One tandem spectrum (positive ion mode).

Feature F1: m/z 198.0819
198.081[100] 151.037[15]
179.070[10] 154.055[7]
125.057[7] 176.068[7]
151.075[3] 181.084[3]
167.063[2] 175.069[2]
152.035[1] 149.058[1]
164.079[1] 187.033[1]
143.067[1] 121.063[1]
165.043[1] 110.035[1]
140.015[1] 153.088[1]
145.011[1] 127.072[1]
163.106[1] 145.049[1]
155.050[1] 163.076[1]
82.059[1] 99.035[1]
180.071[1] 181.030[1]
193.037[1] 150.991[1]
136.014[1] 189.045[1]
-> Best ion formula, uncertain: C10H13O4+. The selected precursor is its M+1 isotope peak. Confidence 0.71. tR 135 s.

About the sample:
Sample origin: Homo sapiens
Acquired on: maXis
Clinical group: healthy
Material: skin
Study: DrugMetabolism
Tags: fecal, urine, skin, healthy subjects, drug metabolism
